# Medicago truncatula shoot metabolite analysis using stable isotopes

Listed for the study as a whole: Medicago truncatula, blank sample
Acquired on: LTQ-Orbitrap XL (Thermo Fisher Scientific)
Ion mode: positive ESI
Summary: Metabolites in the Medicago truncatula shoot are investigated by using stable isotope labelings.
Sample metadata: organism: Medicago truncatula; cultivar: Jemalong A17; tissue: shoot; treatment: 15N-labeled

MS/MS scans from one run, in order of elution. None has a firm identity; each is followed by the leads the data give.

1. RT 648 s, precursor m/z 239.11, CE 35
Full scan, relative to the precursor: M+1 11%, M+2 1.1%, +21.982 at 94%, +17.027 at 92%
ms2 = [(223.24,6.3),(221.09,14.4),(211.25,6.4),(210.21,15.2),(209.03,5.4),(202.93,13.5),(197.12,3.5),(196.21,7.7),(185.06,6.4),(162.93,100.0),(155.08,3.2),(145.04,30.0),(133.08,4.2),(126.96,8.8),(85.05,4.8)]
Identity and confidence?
Best ion formula, uncertain: C9H19O7+. This spectrum alone may not be enough to confirm it.

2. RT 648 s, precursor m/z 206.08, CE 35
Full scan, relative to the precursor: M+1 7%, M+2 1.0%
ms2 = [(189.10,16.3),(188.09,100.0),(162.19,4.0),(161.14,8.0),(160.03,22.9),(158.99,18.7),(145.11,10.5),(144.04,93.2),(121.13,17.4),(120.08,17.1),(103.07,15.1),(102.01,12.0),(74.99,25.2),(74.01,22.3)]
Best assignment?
Best ion formula, uncertain: C11H12NO3+. This spectrum alone may not be enough to confirm it.

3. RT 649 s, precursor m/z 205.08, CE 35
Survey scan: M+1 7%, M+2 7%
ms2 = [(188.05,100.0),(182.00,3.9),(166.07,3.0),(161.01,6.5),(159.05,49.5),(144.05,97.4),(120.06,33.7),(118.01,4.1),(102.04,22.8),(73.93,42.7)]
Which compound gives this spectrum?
Best ion formula, uncertain: C7H13N2O5+. This spectrum alone may not be enough to confirm it.

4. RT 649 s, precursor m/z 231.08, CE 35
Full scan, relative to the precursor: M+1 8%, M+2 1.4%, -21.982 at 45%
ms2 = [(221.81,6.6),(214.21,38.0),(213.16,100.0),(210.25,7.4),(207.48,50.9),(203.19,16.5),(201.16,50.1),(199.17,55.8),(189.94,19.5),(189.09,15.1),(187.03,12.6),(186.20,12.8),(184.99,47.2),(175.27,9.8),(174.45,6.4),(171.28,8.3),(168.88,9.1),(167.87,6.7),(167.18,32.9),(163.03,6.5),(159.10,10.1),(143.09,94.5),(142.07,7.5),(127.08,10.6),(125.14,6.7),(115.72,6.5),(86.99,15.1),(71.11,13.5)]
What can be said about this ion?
Best ion formula, uncertain: C14H15OS+. This spectrum alone may not be enough to confirm it.

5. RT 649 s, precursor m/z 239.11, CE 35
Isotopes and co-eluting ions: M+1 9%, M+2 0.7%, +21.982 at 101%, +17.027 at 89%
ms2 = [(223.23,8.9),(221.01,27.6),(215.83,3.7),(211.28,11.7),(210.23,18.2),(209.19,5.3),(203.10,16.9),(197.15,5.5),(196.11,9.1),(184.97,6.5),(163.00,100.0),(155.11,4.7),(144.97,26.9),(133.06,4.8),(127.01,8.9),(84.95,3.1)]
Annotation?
Best ion formula, uncertain: C9H19O7+. This spectrum alone may not be enough to confirm it.

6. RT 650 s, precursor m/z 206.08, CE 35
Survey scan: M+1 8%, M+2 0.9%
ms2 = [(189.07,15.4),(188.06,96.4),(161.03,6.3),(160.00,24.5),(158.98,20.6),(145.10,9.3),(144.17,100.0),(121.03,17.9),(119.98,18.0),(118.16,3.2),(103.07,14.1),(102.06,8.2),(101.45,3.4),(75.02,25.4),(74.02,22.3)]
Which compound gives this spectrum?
Best ion formula, uncertain: C11H12NO3+. This spectrum alone may not be enough to confirm it.

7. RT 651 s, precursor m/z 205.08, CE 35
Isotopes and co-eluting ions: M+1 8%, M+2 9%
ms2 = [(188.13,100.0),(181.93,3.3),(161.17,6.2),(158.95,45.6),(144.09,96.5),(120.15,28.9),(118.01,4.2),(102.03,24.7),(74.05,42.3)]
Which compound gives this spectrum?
Best ion formula, uncertain: C7H13N2O5+. This spectrum alone may not be enough to confirm it.

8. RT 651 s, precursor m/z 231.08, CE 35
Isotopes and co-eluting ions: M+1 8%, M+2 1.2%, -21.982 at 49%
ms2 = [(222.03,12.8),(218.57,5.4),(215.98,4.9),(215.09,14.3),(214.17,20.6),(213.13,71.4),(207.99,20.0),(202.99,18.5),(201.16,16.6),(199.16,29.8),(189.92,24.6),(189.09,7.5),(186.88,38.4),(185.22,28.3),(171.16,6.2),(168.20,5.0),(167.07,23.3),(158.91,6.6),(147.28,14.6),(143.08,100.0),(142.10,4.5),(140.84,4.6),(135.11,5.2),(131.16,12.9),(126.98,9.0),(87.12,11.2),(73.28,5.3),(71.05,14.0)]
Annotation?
Best ion formula, uncertain: C14H15OS+. This spectrum alone may not be enough to confirm it.

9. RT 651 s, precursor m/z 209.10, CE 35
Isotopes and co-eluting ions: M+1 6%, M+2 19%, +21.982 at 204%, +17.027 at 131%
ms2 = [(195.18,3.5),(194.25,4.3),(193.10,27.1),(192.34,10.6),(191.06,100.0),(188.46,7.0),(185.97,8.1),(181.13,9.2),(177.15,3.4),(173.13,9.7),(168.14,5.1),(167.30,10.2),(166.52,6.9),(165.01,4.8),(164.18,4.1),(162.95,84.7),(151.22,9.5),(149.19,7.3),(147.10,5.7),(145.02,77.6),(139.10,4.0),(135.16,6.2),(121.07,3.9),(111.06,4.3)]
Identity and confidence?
Best ion formula, uncertain: C9H13N4O2+. This spectrum alone may not be enough to confirm it.

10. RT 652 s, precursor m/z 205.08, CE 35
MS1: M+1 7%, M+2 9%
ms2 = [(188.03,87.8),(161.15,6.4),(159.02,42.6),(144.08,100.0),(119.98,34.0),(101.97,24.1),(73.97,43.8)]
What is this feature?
Best ion formula, uncertain: C7H13N2O5+. This spectrum alone may not be enough to confirm it.

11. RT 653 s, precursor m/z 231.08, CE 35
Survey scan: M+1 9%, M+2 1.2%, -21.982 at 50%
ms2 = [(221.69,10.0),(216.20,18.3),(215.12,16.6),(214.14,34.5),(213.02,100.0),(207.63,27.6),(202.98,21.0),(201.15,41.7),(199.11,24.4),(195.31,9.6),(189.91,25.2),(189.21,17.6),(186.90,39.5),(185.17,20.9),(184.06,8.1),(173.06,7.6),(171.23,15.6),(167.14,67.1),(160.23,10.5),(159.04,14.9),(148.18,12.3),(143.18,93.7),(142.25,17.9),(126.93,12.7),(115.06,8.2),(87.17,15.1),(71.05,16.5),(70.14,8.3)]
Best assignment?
Best ion formula, uncertain: C14H15OS+. This spectrum alone may not be enough to confirm it.

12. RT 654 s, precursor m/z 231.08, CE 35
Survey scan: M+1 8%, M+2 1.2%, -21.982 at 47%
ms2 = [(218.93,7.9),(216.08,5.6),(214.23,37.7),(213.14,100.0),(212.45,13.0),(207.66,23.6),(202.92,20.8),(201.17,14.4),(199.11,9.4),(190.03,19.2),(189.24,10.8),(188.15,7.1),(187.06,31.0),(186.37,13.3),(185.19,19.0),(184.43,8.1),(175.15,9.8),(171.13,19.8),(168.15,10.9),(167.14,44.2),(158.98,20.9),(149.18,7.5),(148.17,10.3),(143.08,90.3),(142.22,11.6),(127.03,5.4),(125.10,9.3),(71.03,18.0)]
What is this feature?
Best ion formula, uncertain: C14H15OS+. This spectrum alone may not be enough to confirm it.

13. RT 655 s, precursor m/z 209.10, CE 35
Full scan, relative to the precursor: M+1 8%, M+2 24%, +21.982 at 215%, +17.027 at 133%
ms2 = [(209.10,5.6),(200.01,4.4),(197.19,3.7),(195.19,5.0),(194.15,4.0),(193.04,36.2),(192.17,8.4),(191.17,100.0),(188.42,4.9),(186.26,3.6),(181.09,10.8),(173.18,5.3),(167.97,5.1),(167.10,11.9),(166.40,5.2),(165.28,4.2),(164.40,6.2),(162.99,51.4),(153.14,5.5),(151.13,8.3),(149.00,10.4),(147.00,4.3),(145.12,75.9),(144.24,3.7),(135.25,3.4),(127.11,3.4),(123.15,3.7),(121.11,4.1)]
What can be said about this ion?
Best ion formula, uncertain: C8H17O6+. This spectrum alone may not be enough to confirm it.

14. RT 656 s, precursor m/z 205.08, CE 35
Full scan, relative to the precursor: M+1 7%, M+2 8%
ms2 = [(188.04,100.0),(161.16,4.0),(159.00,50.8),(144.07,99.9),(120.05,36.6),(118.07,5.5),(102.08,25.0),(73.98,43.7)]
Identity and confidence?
Best ion formula, uncertain: C7H13N2O5+. This spectrum alone may not be enough to confirm it.

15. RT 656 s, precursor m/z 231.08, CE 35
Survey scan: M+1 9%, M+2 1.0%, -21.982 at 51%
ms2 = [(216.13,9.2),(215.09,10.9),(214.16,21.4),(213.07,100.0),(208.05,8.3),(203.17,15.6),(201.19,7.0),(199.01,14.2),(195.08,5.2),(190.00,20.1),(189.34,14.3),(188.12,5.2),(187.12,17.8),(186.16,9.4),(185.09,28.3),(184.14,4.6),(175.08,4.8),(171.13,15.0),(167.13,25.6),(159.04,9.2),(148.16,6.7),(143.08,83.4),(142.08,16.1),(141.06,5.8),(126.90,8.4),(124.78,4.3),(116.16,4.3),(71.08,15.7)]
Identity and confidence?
Best ion formula, uncertain: C14H15OS+. This spectrum alone may not be enough to confirm it.

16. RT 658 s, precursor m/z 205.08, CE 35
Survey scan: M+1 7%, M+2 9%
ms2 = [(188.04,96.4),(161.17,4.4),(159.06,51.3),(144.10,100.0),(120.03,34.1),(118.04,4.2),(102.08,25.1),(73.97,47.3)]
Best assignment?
Best ion formula, uncertain: C7H13N2O5+. This spectrum alone may not be enough to confirm it.

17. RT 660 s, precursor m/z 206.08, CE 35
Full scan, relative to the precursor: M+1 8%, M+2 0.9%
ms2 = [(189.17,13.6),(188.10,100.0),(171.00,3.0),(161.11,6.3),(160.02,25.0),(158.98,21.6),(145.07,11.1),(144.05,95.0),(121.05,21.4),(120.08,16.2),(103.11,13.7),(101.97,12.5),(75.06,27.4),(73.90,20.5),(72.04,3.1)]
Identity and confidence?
Best ion formula, uncertain: C11H12NO3+. This spectrum alone may not be enough to confirm it.

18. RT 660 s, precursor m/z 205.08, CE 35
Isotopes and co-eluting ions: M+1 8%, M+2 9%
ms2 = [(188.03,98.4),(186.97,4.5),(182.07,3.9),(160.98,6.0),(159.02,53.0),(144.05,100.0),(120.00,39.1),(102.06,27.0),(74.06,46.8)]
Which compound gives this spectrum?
Best ion formula, uncertain: C7H13N2O5+. This spectrum alone may not be enough to confirm it.

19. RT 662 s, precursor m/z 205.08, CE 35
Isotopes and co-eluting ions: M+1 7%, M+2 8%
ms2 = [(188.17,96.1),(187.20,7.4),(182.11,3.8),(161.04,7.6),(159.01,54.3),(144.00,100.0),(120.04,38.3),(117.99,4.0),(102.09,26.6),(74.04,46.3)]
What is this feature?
Best ion formula, uncertain: C7H13N2O5+. This spectrum alone may not be enough to confirm it.
